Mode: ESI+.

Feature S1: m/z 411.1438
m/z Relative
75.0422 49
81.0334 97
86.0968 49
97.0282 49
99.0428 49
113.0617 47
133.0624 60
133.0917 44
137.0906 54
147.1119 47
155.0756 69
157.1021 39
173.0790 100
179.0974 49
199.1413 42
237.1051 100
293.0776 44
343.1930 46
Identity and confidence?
Small ions: 147.1119 C6H15N2O2+, 86.0968 C5H12N+. Commonly read as 86.0968 (leucine or isoleucine immonium), though other structures fit. tR 34 s.

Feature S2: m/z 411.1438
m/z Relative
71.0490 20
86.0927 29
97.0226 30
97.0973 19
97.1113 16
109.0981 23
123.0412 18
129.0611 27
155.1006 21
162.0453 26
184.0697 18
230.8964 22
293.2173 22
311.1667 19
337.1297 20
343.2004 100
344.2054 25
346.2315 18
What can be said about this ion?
Unknown. tR 13 s.

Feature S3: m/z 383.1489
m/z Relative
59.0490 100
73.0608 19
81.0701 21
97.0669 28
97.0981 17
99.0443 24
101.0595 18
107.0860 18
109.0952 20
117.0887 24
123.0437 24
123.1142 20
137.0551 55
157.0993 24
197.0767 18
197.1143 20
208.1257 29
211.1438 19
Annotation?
Small ions: 107.0860 C8H11+, 99.0443 C5H7O2+, 81.0701 C6H9+, 59.0490 C3H7O+. tR 42 s.

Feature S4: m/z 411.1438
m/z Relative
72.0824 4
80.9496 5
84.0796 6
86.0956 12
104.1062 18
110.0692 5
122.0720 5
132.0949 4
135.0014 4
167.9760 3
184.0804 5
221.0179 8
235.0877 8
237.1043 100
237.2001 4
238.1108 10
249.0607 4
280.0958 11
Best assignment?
Formula candidates: C15H27N2O9S+ 0.09. Small ions: 104.1062 C5H14NO+, 86.0956 C5H12N+, 84.0796 C5H10N+. Commonly read as 104.1062 (choline), though other structures fit. tR 23 s.

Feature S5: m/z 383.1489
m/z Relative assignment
57.0325 11 C3H5O+
59.0498 100 C3H7O+
60.0504 9
101.0932 4
117.0915 29 C6H13O2+
123.0392 9
123.0773 9
123.1097 5
133.0770 5
135.1190 4
136.0596 5
137.0590 12 C8H9O2+
156.0758 5
175.1317 5
179.0672 6
181.0850 5 C10H13O3+
213.0705 4
215.0997 5
Which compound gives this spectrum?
Ion formula probably C22H23O6+. tR 39 s.

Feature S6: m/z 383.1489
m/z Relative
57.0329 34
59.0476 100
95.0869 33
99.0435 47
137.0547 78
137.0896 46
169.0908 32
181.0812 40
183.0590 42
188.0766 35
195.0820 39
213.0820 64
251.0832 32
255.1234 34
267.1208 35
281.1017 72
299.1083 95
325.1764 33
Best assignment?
Small ions: 57.0329 C3H5O+. tR 35 s.

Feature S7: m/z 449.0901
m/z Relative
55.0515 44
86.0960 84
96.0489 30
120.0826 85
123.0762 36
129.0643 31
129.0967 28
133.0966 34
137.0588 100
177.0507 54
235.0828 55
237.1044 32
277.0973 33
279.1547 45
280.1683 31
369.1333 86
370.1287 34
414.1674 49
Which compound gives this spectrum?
Precursor loses SO3 to 369.1333. Small ions: 133.0966 C5H13N2O2+, 86.0960 C5H12N+. Commonly read as 86.0960 (leucine or isoleucine immonium), though other structures fit. tR 47 s.

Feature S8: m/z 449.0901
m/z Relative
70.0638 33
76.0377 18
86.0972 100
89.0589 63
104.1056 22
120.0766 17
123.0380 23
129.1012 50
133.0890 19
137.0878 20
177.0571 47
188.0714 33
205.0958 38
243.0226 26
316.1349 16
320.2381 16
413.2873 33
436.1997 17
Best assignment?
Small ions: 89.0589 C4H9O2+, 86.0972 C5H12N+. Commonly read as 89.0589 (polyethylene glycol unit), 86.0972 (leucine or isoleucine immonium), though other structures fit. tR 33 s.

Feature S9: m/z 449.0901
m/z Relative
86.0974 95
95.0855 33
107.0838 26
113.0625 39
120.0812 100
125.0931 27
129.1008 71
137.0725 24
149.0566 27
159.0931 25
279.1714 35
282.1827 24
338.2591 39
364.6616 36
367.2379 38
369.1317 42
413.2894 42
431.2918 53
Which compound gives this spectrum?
Precursor loses SO3 to 369.1317. Small ions: 120.0812 C8H10N+, 95.0855 C7H11+. Commonly read as 120.0812 (phenylalanine immonium), though other structures fit. tR 43 s.

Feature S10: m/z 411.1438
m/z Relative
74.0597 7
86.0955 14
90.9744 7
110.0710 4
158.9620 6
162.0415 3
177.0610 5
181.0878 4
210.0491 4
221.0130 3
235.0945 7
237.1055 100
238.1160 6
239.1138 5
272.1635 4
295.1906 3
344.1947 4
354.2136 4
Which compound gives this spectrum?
Small ions: 86.0955 C5H12N+, 74.0597 C3H8NO+. tR 20 s.

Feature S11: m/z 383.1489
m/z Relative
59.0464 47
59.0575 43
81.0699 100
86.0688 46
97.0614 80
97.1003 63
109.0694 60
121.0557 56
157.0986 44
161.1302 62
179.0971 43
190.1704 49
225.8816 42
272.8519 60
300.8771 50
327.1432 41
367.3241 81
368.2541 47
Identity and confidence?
Ion formula probably C22H23O6+. Some main peaks are unassigned, so the spectrum may be mixed. tR 14 s.

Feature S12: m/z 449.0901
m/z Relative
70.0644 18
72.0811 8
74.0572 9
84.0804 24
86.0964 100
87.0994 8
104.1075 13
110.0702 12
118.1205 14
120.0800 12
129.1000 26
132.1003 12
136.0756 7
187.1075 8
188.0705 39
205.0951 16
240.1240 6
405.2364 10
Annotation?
Small ions: 136.0756 C8H10NO+, 120.0800 C8H10N+, 110.0702 C5H8N3+, 104.1075 C5H14NO+, 86.0964 C5H12N+, 84.0804 C5H10N+, 72.0811 C4H10N+, 70.0644 C4H8N+. Commonly read as 86.0964 (leucine or isoleucine immonium), 84.0804 (lysine or pipecolate immonium), 70.0644 (proline immonium), though other structures fit. tR 26 s.

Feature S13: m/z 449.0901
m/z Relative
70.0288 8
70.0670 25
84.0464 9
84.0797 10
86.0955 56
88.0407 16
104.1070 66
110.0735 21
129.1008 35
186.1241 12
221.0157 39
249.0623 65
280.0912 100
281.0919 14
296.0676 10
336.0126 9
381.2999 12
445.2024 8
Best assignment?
Small ions: 104.1070 C5H14NO+, 86.0955 C5H12N+, 84.0797 C5H10N+, 70.0288 C3H4NO+. Commonly read as 104.1070 (choline), 86.0955 (leucine or isoleucine immonium), though other structures fit. tR 22 s.

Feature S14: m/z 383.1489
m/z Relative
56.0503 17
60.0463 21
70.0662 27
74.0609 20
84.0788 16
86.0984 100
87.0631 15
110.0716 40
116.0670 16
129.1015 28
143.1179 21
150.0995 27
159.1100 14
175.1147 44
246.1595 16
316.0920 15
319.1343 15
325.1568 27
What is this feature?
Small ions: 143.1179 C7H15N2O+, 56.0503 C3H6N+. tR 18 s.

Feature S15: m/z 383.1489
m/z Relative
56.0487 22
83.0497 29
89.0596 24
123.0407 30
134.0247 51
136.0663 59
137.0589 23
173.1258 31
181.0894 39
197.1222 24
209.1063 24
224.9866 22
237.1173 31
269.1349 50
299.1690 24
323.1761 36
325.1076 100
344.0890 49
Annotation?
Small ions: 89.0596 C4H9O2+, 83.0497 C5H7O+, 56.0487 C3H6N+. Commonly read as 89.0596 (polyethylene glycol unit), though other structures fit. tR 28 s.

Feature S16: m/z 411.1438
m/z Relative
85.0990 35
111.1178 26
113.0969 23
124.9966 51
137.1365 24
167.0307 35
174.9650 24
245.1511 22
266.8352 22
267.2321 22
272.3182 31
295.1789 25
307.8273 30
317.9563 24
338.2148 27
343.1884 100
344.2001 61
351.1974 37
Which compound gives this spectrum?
Unknown. tR 9 s.

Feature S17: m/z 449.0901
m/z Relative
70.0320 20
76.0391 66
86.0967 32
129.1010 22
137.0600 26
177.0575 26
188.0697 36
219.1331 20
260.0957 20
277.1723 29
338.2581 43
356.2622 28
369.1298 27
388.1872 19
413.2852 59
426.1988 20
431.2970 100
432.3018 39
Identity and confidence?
Small ions: 137.0600 C8H9O2+, 86.0967 C5H12N+, 76.0391 C2H6NO2+. Commonly read as 86.0967 (leucine or isoleucine immonium), though other structures fit. tR 36 s.

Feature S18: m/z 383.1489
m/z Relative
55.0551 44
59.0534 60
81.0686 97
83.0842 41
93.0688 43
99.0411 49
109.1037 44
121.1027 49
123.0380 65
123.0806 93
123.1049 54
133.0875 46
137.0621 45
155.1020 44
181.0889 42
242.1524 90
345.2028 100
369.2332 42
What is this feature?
Small ions: 123.0806 C8H11O+, 93.0688 C7H9+. tR 49 s.

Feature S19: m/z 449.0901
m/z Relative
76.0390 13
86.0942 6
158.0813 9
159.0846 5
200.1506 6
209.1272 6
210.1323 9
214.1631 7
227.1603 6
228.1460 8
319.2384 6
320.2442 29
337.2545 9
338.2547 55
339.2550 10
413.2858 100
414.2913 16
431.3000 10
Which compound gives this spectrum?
Small ions: 158.0813 C7H12NO3+, 76.0390 C2H6NO2+. tR 50 s.

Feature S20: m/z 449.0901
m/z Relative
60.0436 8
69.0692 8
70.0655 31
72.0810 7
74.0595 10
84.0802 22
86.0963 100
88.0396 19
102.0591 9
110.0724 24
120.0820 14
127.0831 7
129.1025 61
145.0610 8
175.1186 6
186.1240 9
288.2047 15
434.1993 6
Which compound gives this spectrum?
Small ions: 129.1025 C6H13N2O+, 88.0396 C3H6NO2+, 86.0963 C5H12N+, 84.0802 C5H10N+, 74.0595 C3H8NO+, 72.0810 C4H10N+, 70.0655 C4H8N+, 69.0692 C5H9+, 60.0436 C2H6NO+. Commonly read as 86.0963 (leucine or isoleucine immonium), 84.0802 (lysine or pipecolate immonium), 70.0655 (proline immonium), though other structures fit. tR 19 s.

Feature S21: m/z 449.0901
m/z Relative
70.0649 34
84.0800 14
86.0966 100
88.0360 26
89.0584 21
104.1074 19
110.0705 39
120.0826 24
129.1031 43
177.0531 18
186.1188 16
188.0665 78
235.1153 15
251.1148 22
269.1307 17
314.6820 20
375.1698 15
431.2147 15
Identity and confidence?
Small ions: 110.0705 C5H8N3+, 104.1074 C5H14NO+, 86.0966 C5H12N+, 84.0800 C5H10N+, 70.0649 C4H8N+. Commonly read as 110.0705 (histidine immonium), 104.1074 (choline), 86.0966 (leucine or isoleucine immonium), though other structures fit. tR 29 s.

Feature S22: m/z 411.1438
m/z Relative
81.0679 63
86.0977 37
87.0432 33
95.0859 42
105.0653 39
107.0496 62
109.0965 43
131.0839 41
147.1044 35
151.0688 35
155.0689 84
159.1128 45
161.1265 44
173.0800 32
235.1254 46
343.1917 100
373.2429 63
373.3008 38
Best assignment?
Small ions: 107.0496 C7H7O+, 105.0653 C3H9N2O2+, 95.0859 C7H11+, 87.0432 C4H7O2+. tR 48 s.

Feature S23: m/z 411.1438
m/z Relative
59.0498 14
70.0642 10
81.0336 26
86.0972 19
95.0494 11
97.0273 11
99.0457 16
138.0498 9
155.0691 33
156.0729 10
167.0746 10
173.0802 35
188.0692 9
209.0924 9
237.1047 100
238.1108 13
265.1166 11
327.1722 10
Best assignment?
Small ions: 95.0494 C6H7O+, 86.0972 C5H12N+, 81.0336 C5H5O+, 70.0642 C4H8N+, 59.0498 C3H7O+. Commonly read as 86.0972 (leucine or isoleucine immonium), though other structures fit. tR 27 s.

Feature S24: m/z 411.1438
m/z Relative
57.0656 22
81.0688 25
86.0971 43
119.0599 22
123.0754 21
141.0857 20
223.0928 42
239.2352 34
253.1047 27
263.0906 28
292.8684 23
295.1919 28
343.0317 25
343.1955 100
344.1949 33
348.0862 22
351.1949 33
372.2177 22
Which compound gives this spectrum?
Small ions: 119.0599 C7H7N2+, 86.0971 C5H12N+, 81.0688 C6H9+. Commonly read as 86.0971 (leucine or isoleucine immonium), though other structures fit. tR 6 s.

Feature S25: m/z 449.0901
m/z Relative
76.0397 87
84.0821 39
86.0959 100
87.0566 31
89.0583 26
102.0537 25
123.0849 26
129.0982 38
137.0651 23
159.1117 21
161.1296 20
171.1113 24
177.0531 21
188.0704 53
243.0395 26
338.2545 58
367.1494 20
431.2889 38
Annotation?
Small ions: 102.0537 C4H8NO2+, 86.0959 C5H12N+, 76.0397 C2H6NO2+. Commonly read as 86.0959 (leucine or isoleucine immonium), though other structures fit. tR 40 s.

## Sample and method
Sample origin: Homo sapiens
Acquired on: 6520 Quadrupole Time-of-Flight LC/MS
Study design: In vitro metabolism of curcumin by human liver microsomes, analysed by LC-MS to detect curcumin metabolites.
Preparation in this study: Curcumin incubated with human liver microsomes in vitro; analysed by LC-QTOF MS on an Agilent 6520.
This injection: material: human liver microsomes; setting: in vitro incubation; treatment: curcumin
Project: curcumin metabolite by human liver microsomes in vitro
